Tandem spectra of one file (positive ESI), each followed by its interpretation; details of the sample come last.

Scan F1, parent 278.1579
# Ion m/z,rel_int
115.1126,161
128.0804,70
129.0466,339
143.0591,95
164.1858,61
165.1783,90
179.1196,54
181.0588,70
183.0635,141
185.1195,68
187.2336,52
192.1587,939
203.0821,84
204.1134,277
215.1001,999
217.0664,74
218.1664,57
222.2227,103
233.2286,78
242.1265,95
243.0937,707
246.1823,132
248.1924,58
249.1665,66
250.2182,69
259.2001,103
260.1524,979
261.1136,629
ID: Losses from the precursor: C3H2O3 to 192.1587. Small ions: 115.1126 C7H15O+. Elutes at 3.9 min.

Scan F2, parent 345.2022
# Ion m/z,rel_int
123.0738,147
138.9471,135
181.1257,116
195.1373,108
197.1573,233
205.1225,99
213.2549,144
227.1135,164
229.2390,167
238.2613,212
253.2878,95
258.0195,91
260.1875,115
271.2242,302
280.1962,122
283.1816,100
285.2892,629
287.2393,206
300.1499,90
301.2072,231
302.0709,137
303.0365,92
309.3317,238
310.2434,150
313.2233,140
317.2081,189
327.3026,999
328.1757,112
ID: Losses from the precursor: NH3 to 328.1757, CO to 317.2081. Elutes at 1.3 min.

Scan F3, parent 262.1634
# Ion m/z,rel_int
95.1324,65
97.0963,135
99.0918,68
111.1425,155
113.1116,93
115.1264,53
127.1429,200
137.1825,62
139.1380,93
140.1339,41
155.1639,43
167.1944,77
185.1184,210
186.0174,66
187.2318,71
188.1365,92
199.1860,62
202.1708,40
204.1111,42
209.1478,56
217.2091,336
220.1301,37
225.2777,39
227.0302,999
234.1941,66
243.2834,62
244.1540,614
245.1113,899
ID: Losses from the precursor: H2O to 244.1540. Small ions: 99.0918 C5H11N2+. Elutes at 4.3 min.

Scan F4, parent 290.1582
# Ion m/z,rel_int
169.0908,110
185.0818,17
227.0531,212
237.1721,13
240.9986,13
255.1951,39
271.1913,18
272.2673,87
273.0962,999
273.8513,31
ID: Composition C13H24NO6+; not identified further. A better scan would help confirm this. Much of the strong signal is not assigned to this ion. Elutes at 0.8 min.

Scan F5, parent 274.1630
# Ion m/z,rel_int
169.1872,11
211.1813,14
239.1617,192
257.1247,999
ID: Composition C13H24NO5+; not identified further. A better scan would help confirm this. Elutes at 4.2 min.

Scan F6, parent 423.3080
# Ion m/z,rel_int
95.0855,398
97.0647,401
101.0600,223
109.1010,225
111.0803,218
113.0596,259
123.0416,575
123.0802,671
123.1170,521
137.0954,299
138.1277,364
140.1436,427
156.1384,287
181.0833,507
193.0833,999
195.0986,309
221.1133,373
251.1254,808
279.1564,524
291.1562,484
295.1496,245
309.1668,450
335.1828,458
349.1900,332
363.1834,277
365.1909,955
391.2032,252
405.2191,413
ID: Small ions: 140.1436 C9H18N+, 138.1277 C9H16N+, 123.1170 C9H15+, 109.1010 C8H13+, 101.0600 C5H9O2+, 95.0855 C7H11+. Elutes at 5.2 min.

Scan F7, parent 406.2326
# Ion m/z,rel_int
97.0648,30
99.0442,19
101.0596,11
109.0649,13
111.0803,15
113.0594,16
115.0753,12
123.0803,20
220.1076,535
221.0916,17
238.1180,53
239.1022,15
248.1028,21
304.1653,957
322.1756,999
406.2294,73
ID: Ranked ion formulas (unconfirmed): C21H32N3O5+ (score 0.22, explains 100%). Elutes at 5.0 min.

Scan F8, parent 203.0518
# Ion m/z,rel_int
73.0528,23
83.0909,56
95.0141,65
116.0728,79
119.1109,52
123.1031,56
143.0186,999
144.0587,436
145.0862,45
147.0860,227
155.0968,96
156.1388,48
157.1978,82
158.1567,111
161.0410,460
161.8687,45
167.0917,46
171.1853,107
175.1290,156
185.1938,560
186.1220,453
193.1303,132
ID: Losses from the precursor: C2H2O to 161.0410. Elutes at 3.4 min.

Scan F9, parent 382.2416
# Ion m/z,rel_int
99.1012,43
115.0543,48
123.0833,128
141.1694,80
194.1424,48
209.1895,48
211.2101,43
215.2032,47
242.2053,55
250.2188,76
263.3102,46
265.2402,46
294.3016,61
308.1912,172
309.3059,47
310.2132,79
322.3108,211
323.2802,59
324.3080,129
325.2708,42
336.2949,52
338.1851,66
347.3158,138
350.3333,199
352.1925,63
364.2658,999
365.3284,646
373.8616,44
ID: Best ion formula, uncertain: C17H36NO8+. This ion alone may not settle the call. Much of the strong signal is not assigned to this ion. Elutes at 4.3 min.

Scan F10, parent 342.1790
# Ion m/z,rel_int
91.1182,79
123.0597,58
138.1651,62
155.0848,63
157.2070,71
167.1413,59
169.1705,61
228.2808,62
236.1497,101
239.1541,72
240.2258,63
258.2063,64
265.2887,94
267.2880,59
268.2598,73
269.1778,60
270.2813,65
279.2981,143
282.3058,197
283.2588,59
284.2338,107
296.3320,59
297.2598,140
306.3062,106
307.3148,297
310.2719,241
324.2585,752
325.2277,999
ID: Small ions: 169.1705 C10H21N2+, 155.0848 C12H11+. Elutes at 5.6 min.

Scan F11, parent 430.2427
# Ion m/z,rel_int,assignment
115.0390,43,C5H7O3+ (*C(=O)CCC(=O)OC)
123.1169,219,C9H15+
133.0495,15,
159.0652,55,C7H11O4+ (*CCOC(=O)CCC(=O)OC)
176.0917,70,C7H14NO4+
216.1230,999,C10H18NO4+
242.1386,51,C12H20NO4+
255.1589,11,
298.2014,25,
430.2436,352,precursor
ID: [M+H]+ of C21H35NO8, probably COC(=O)CCC(=O)OCCN1C(C)(C)CC(OC(=O)CCC(=O)OC)CC1(C)C. Likely class: Carboxylic acids and derivatives. (p = 0.76). Elutes at 8.1 min.
Possible structures for C21H35NO8 [M+H]+ (probability): COC(=O)CCC(=O)OCCN1C(C)(C)CC(OC(=O)CCC(=O)OC)CC1(C)C (0.76) | none of these (0.24)

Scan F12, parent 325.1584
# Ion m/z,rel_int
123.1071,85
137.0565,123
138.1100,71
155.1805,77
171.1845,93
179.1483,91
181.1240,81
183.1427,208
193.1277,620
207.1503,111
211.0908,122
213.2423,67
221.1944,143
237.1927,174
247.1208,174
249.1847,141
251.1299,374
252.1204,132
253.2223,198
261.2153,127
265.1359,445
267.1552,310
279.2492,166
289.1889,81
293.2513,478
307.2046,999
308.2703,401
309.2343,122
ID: Losses from the precursor: C2H4O2 to 265.1359. Small ions: 171.1845 C10H23N2+. Elutes at 4.2 min.

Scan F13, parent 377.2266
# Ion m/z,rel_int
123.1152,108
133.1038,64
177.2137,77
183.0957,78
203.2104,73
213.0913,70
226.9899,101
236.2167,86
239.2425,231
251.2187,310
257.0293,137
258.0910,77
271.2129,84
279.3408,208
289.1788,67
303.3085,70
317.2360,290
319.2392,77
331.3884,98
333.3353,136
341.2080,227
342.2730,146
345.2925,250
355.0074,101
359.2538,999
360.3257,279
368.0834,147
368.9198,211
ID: Not annotated. Elutes at 4.0 min.

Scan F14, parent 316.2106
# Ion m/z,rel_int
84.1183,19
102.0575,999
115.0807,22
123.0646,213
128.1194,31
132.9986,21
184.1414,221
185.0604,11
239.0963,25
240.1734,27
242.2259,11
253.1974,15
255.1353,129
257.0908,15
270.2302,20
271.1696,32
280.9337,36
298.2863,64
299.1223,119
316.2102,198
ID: Composition C16H30NO5+; not identified further. A better scan would help confirm this. Much of the strong signal is not assigned to this ion. Elutes at 4.5 min.

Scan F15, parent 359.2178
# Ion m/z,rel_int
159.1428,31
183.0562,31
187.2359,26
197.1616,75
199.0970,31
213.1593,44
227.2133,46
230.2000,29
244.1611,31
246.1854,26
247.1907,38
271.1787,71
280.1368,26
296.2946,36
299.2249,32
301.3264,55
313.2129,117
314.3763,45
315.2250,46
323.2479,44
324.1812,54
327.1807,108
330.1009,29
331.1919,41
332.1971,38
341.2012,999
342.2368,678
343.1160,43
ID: Composition C17H31N2O6+; not identified further. This ion alone may not settle the call. Much of the strong signal is not assigned to this ion. Elutes at 2.6 min.

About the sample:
Organism or sample type: Homo sapiens
MS platform: LTQ Orbitrap Velos
Run details: treatment: icMERS-CoV infection; time: 48 h; material: primary lung fibroblasts; method: lipidomics LC-MS/MS, HSST3 column, positive mode
Dataset: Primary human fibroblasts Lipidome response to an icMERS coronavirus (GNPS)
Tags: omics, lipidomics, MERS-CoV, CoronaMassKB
